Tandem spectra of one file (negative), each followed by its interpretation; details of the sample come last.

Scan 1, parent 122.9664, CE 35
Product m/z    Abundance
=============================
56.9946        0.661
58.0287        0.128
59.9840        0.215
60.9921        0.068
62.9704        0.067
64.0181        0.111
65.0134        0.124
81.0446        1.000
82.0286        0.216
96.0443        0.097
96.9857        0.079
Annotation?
Unknown. Retention 75 s.

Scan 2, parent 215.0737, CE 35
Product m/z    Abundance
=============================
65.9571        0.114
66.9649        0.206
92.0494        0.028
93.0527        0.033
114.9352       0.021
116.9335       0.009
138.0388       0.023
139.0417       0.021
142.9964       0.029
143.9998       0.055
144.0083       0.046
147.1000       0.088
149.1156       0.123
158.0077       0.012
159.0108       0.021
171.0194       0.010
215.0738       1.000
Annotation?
Losses from the precursor: C4H8 to 159.0108. Retention 76 s.

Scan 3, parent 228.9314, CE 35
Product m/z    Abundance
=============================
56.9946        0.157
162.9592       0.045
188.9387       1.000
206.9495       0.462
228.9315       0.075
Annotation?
Likely inorganic or metal-containing ion. Retention 76 s.

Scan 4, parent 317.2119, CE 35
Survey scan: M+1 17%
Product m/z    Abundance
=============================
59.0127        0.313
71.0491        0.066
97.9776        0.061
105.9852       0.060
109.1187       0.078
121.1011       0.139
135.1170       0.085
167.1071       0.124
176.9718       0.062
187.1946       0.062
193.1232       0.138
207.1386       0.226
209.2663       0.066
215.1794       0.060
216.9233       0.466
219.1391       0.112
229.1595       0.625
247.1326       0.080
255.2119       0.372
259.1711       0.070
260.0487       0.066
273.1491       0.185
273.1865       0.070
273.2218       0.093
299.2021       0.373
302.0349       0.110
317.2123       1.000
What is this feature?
Small ions: 135.1170 C10H15-, 121.1011 C9H13-, 59.0127 C2H3O2-. Retention 78 s.

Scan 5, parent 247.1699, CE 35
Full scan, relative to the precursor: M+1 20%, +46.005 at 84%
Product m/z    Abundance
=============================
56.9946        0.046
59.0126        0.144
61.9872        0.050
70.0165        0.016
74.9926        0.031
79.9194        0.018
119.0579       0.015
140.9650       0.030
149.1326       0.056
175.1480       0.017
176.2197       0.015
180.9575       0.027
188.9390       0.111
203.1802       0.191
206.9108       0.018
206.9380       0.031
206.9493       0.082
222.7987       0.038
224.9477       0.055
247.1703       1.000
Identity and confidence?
Small ions: 149.1326 C11H17-, 59.0126 C2H3O2-. Retention 81 s.

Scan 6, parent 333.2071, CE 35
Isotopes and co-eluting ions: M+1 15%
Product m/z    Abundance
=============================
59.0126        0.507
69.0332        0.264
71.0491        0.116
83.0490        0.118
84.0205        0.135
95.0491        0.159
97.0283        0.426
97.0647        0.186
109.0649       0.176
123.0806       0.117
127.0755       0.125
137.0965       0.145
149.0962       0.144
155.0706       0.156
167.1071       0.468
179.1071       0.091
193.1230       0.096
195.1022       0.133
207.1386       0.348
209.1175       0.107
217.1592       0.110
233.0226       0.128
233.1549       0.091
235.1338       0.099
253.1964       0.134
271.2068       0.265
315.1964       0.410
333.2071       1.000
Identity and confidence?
Small ions: 155.0706 C8H11O3-, 149.0962 C10H13O-, 137.0965 C9H13O-, 127.0755 C7H11O2-, 123.0806 C8H11O-, 109.0649 C7H9O-, 59.0126 C2H3O2-. Retention 82 s.

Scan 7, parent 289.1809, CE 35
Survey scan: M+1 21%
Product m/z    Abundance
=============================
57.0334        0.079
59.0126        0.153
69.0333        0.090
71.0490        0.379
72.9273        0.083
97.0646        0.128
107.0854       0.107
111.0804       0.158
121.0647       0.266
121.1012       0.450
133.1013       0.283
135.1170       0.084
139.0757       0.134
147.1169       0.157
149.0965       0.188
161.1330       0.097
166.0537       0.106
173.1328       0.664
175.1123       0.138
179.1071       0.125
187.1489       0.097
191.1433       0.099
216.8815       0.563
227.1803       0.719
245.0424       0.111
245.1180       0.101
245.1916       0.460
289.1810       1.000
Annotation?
Small ions: 149.0965 C10H13O-, 147.1169 C11H15-, 139.0757 C8H11O2-, 135.1170 C10H15-, 133.1013 C10H13-, 121.1012 C9H13-, 121.0647 C8H9O-, 111.0804 C7H11O-, 107.0854 C8H11-, 59.0126 C2H3O2-, 57.0334 C3H5O-. Retention 83 s.

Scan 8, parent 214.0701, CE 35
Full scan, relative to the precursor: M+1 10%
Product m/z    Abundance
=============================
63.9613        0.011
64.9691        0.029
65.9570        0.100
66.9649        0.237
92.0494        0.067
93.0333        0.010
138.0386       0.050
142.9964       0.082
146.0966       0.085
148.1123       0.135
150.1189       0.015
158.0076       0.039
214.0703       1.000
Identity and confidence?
Small ions: 142.9964 C5H3O5-, 92.0494 C6H6N-. Retention 84 s.

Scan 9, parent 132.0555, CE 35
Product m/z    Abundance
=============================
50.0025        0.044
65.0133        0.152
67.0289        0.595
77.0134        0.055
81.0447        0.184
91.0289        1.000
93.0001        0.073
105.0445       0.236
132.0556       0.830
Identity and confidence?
Losses from the precursor: HCN to 105.0445. Small ions: 105.0445 C6H5N2-, 91.0289 C5H3N2-. Retention 84 s.

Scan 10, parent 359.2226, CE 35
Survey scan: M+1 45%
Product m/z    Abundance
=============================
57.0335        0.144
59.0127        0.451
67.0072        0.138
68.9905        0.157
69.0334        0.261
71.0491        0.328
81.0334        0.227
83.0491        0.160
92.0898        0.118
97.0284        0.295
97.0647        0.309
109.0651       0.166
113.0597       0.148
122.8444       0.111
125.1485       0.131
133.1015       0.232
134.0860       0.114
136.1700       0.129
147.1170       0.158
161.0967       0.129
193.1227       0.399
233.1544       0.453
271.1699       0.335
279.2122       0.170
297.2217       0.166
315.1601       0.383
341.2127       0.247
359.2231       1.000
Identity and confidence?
Small ions: 147.1170 C11H15-, 133.1015 C10H13-, 113.0597 C6H9O2-, 109.0651 C7H9O-, 59.0127 C2H3O2-, 57.0335 C3H5O-. Retention 85 s.

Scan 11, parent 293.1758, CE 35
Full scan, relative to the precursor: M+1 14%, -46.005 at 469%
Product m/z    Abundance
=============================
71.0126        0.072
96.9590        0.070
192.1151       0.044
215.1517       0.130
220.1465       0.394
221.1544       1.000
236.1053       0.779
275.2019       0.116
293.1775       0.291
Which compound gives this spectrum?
Composition C17H25O4-; not identified further. A better scan would help confirm this. Retention 86 s.

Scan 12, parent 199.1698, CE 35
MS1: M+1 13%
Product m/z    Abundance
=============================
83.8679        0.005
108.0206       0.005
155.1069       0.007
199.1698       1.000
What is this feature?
Best ion formula, uncertain: C12H23O2-. Retention 87 s.

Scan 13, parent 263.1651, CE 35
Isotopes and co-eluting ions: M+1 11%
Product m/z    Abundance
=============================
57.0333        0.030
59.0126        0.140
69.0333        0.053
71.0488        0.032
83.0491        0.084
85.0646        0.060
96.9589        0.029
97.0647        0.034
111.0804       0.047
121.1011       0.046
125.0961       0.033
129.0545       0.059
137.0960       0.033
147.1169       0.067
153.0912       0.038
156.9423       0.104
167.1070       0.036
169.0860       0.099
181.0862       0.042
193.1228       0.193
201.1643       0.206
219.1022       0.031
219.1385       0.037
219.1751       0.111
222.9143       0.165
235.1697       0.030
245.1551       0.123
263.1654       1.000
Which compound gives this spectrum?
Small ions: 169.0860 C9H13O3-, 153.0912 C9H13O2-, 147.1169 C11H15-, 137.0960 C9H13O-, 129.0545 C6H9O3-, 125.0961 C8H13O-, 121.1011 C9H13-, 111.0804 C7H11O-, 59.0126 C2H3O2-, 57.0333 C3H5O-. Retention 90 s.

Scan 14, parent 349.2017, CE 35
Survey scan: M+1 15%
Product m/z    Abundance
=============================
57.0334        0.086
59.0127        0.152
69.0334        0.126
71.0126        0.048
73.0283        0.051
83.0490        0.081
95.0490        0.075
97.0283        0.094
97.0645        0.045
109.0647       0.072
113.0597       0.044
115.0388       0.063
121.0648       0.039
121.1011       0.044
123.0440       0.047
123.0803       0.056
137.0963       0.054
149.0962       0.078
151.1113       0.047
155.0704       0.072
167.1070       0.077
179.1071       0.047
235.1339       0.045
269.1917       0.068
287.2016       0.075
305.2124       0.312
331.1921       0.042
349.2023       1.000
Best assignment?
Small ions: 155.0704 C8H11O3-, 151.1113 C10H15O-, 149.0962 C10H13O-, 137.0963 C9H13O-, 123.0803 C8H11O-, 123.0440 C7H7O2-, 121.1011 C9H13-, 121.0648 C8H9O-, 115.0388 C5H7O3-, 113.0597 C6H9O2-, 73.0283 C3H5O2-, 71.0126 C3H3O2-, 59.0127 C2H3O2-, 57.0334 C3H5O-. Retention 92 s.

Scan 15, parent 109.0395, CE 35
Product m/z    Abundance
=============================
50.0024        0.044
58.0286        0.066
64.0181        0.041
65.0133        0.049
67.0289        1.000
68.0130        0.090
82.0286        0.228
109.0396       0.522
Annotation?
Losses from the precursor: HCN to 82.0286, C2H2O to 67.0289. Small ions: 82.0286 C4H4NO-, 68.0130 C3H2NO-, 67.0289 C3H3N2-. Retention 94 s.

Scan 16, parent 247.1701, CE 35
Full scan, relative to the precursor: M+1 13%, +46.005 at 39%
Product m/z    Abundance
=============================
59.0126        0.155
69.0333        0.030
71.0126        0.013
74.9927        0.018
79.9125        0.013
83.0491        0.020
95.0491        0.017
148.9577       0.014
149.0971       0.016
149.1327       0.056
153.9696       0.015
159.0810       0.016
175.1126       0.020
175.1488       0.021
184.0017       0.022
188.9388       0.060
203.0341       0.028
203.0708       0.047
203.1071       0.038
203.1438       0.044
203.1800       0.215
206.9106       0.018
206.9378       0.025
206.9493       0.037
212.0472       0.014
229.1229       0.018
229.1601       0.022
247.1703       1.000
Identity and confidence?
Small ions: 149.1327 C11H17-, 71.0126 C3H3O2-, 59.0126 C2H3O2-. Retention 105 s.

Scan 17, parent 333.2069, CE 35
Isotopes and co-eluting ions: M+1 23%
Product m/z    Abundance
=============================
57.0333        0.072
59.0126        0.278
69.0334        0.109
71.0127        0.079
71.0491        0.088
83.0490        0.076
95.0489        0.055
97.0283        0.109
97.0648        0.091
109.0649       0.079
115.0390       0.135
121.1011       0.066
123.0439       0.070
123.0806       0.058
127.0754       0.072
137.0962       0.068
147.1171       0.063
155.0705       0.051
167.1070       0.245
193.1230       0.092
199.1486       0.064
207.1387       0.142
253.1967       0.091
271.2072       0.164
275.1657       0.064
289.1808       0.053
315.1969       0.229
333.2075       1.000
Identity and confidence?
Small ions: 167.1070 C10H15O2-, 155.0705 C8H11O3-, 147.1171 C11H15-, 137.0962 C9H13O-, 127.0754 C7H11O2-, 123.0806 C8H11O-, 123.0439 C7H7O2-, 121.1011 C9H13-, 115.0390 C5H7O3-, 109.0649 C7H9O-, 71.0127 C3H3O2-, 59.0126 C2H3O2-, 57.0333 C3H5O-. Retention 106 s.

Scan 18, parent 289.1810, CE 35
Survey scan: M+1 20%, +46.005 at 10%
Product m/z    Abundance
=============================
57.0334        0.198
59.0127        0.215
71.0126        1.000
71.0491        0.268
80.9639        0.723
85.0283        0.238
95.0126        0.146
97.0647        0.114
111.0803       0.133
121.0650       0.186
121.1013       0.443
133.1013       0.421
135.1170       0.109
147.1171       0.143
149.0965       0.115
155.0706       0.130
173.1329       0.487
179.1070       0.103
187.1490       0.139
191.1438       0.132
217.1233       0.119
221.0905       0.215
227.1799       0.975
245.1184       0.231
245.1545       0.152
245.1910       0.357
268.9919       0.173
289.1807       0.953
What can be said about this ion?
Small ions: 155.0706 C8H11O3-, 149.0965 C10H13O-, 147.1171 C11H15-, 135.1170 C10H15-, 133.1013 C10H13-, 121.1013 C9H13-, 121.0650 C8H9O-, 95.0126 C5H3O2-, 85.0283 C4H5O2-, 71.0126 C3H3O2-, 59.0127 C2H3O2-, 57.0334 C3H5O-. Retention 106 s.

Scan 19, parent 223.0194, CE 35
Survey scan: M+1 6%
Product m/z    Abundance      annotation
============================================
59.0126        0.048          C2H3O2-
70.9927        0.065          C3FO-
79.9561        0.047
81.0333        0.043          C5H5O-
90.9702        0.049
99.0040        0.166          C5HF2-
119.0103       1.000          C5H2F3-
139.0167       0.747          C5H3F4- loss of CH2F2O2
142.9941       0.078
156.9424       0.290
159.0231       0.882          C5H4F5- loss of CHFO2
161.1325       0.048
163.0004       0.316
167.1070       0.073
179.0309       0.082
179.1433       0.043
183.0069       0.213
193.1228       0.045
200.9320       0.055
203.0132       0.723
205.1229       0.051
223.0186       0.525          C6H5F6O2- (precursor)
Identity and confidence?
Best ion formula, uncertain: C6H5F6O2-. Retention 107 s.

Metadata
Mass spectrometer: Q Exactive
Material: marine particulate matter on filter
Dose: 90 nM
Method: HILIC negative mode DDA
Treatment: 13C7,15N-labelled homarine
Setting: Puget Sound seawater, 8 m depth, summer
Time: 12 hours
Latitude and longitude as deposited: 48.15 N, 123.01 W
Study: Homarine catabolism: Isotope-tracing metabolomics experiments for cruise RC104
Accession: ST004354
